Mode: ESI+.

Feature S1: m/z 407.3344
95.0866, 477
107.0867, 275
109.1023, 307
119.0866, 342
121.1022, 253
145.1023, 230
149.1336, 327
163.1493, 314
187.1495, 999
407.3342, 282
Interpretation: Small ions: 163.1493 C12H19+, 149.1336 C11H17+, 119.0866 C9H11+, 109.1023 C8H13+, 107.0867 C8H11+, 95.0866 C7H11+. tR 7.0 min.

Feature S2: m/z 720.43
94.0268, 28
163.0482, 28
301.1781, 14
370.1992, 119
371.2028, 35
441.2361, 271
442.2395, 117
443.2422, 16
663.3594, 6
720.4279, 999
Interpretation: Tentatively Antioxidant 697, CC(C)(C)c1cc(CCC(=O)OCCNC(=O)C(=O)NCCOC(=O)CCc2cc(C(C)(C)C)c(O)c(C(C)(C)C)c2)cc(C(C)(C)C)c1O or a related isomer (C40H60N2O8, [M+Na]+). What was isolated is the M+1 isotope of that ion. Confidence 0.70. tR 7.3 min.

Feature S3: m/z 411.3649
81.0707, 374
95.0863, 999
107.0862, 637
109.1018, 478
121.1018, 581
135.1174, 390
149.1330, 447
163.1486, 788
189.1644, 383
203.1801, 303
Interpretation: Small ions: 163.1486 C12H19+, 149.1330 C11H17+, 109.1018 C8H13+, 107.0862 C8H11+, 95.0863 C7H11+, 81.0707 C6H9+. tR 7.0 min.

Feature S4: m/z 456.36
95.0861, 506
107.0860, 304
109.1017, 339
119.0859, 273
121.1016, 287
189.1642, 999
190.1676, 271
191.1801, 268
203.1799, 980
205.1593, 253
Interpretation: Small ions: 119.0859 C9H11+, 109.1017 C8H13+, 107.0860 C8H11+, 95.0861 C7H11+. tR 7.2 min.

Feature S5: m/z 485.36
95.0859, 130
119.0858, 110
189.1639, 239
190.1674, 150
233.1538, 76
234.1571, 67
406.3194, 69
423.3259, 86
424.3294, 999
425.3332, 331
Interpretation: Small ions: 119.0858 C9H11+, 95.0859 C7H11+. tR 7.3 min.

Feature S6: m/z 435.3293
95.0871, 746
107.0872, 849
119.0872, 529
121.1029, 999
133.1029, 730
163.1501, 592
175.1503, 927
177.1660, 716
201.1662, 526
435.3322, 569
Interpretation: Small ions: 107.0872 C8H11+, 95.0871 C7H11+. tR 7.0 min.

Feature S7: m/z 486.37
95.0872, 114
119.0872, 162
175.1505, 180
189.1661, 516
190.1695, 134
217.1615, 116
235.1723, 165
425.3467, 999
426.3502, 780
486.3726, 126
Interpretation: No annotation. tR 7.0 min.

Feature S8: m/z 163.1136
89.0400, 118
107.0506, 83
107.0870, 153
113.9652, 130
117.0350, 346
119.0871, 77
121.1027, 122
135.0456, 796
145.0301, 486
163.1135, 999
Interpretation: Small ions: 119.0871 C9H11+, 107.0870 C8H11+, 107.0506 C7H7O+, 89.0400 C7H5+. tR 7.0 min.

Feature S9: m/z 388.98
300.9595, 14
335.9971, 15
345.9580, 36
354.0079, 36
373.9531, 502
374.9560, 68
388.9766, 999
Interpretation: Likely inorganic or metal-containing ion. Confidence 0.80. tR 6.9 min.

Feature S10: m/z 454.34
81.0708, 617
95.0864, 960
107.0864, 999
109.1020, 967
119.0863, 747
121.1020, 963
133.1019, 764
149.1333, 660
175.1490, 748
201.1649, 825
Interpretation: Small ions: 149.1333 C11H17+, 119.0863 C9H11+, 109.1020 C8H13+, 107.0864 C8H11+, 95.0864 C7H11+, 81.0708 C6H9+. tR 7.1 min.

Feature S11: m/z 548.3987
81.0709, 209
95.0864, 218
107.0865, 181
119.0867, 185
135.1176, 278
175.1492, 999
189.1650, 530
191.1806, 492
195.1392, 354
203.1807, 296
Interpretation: Small ions: 119.0867 C9H11+, 107.0865 C8H11+, 95.0864 C7H11+, 81.0709 C6H9+. tR 7.0 min.

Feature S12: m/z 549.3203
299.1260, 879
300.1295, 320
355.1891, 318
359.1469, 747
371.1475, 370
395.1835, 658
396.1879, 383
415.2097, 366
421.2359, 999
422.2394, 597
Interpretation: No confident match or formula. tR 7.1 min.

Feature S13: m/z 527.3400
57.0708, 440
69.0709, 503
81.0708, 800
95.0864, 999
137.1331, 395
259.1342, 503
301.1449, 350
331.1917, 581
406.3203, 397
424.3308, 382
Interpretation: Small ions: 137.1331 C10H17+, 95.0864 C7H11+, 81.0708 C6H9+, 69.0709 C5H9+, 57.0708 C4H9+. tR 7.0 min.

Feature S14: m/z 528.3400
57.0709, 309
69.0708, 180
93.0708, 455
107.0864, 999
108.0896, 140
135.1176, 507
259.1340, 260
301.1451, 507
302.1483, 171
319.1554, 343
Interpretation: Ion C32H47O6+, likely [M+H]+ of C32H46O6; structure open. What was isolated is the M+1 isotope of that ion. Confidence 0.78. tR 7.1 min.

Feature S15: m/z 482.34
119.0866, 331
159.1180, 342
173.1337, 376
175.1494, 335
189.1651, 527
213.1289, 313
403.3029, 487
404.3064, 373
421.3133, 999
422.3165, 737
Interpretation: Small ions: 173.1337 C13H17+, 119.0866 C9H11+. tR 7.2 min.

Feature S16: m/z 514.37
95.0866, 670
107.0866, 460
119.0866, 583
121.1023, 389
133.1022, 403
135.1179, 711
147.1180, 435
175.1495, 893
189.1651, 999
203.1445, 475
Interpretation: Small ions: 119.0866 C9H11+, 107.0866 C8H11+, 95.0866 C7H11+. tR 7.3 min.

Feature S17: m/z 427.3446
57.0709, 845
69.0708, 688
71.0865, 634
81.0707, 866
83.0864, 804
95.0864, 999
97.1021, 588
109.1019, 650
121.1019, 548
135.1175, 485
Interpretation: Small ions: 109.1019 C8H13+, 97.1021 C7H13+, 95.0864 C7H11+, 83.0864 C6H11+, 81.0707 C6H9+, 71.0865 C5H11+, 69.0708 C5H9+, 57.0709 C4H9+. tR 7.0 min.

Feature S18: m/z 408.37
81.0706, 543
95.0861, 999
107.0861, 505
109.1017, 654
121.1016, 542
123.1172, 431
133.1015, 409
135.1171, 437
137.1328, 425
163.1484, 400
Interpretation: Ion formula probably C30H47+. What was isolated is the M+1 isotope of that ion. Confidence 0.58. tR 7.1 min.

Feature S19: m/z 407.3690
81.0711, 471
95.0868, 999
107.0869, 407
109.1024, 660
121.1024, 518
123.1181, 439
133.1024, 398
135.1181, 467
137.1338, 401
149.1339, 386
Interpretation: Small ions: 149.1339 C11H17+, 137.1338 C10H17+, 109.1024 C8H13+, 107.0869 C8H11+, 95.0868 C7H11+, 81.0711 C6H9+. tR 7.1 min.

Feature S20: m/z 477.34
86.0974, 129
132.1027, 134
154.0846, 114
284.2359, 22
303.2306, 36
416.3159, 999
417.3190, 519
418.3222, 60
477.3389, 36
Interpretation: Ion formula probably C26H47NNaO5+. What was isolated is the M+1 isotope of that ion. Confidence 0.51. tR 7.1 min.

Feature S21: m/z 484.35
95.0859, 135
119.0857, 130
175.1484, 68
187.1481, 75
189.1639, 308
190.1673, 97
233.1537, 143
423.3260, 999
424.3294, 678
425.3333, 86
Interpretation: Ion formula C31H47O4+; adduct and structure open. What was isolated is the M+1 isotope of that ion. Confidence 0.95. tR 7.3 min.

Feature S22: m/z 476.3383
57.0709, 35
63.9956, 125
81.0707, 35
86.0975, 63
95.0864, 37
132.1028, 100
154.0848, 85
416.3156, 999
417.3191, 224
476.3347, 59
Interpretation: Small ions: 86.0975 C5H12N+. tR 7.1 min.

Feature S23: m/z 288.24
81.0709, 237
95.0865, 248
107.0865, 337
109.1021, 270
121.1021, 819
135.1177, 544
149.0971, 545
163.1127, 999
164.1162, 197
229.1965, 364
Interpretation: Small ions: 109.1021 C8H13+, 107.0865 C8H11+, 95.0865 C7H11+, 81.0709 C6H9+. tR 7.2 min.

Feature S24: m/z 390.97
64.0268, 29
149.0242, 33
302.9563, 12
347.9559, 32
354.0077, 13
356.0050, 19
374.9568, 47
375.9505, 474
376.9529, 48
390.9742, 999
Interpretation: Likely inorganic or metal-containing ion. Confidence 0.80. tR 6.9 min.

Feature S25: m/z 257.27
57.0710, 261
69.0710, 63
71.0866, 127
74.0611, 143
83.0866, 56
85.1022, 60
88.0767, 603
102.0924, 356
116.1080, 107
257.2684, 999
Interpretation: Small ions: 57.0710 C4H9+. tR 7.2 min.

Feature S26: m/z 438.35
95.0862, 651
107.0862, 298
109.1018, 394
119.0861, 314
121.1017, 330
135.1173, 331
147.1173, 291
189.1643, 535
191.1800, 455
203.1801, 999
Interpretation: Small ions: 119.0861 C9H11+, 109.1018 C8H13+, 107.0862 C8H11+, 95.0862 C7H11+. tR 7.1 min.

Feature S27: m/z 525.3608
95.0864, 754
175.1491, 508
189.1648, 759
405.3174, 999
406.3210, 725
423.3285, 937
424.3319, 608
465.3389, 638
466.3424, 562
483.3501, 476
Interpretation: Small ions: 95.0864 C7H11+. tR 7.0 min.

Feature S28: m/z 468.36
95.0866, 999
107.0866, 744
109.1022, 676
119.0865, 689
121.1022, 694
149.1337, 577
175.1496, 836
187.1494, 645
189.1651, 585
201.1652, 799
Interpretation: Ion formula probably C31H47O3+. What was isolated is the M+1 isotope of that ion. Confidence 0.52. tR 7.2 min.

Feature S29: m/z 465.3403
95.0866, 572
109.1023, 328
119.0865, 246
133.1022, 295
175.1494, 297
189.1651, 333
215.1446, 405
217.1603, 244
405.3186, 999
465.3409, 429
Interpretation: Small ions: 119.0865 C9H11+, 109.1023 C8H13+, 95.0866 C7H11+. tR 7.2 min.

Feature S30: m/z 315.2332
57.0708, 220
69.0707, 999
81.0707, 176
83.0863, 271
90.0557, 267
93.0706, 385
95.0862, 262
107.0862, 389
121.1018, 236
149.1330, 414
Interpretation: Small ions: 149.1330 C11H17+, 107.0862 C8H11+, 95.0862 C7H11+, 93.0706 C7H9+, 90.0557 C3H8NO2+, 83.0863 C6H11+, 81.0707 C6H9+, 69.0707 C5H9+, 57.0708 C4H9+. tR 6.9 min.

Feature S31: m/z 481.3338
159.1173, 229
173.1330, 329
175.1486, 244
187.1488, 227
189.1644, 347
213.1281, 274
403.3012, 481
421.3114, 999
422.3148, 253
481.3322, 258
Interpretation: Small ions: 173.1330 C13H17+. tR 7.2 min.

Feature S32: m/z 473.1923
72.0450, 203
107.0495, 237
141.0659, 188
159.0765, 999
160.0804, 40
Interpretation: Small ions: 72.0450 C3H6NO+. tR 7.3 min.

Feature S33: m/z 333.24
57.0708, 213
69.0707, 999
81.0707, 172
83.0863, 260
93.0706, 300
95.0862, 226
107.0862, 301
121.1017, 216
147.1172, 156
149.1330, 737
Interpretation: Small ions: 149.1330 C11H17+, 107.0862 C8H11+, 95.0862 C7H11+, 93.0706 C7H9+, 83.0863 C6H11+, 81.0707 C6H9+, 69.0707 C5H9+, 57.0708 C4H9+. tR 6.9 min.

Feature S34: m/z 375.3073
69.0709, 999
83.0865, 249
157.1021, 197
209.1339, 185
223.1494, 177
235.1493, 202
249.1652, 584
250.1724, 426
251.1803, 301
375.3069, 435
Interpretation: Small ions: 157.1021 C12H13+, 83.0865 C6H11+, 69.0709 C5H9+. tR 7.2 min.

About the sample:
Organism: Euphorbiaceae
Acquired on: Q-Exactive Plus
Study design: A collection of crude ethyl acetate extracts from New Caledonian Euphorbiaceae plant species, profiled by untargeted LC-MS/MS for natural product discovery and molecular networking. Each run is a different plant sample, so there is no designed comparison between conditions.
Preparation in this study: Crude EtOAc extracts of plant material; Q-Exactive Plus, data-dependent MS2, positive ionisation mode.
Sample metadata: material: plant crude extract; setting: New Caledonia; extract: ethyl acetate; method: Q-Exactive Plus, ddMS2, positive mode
Study: New Caledonian Euphorbiaceae part1
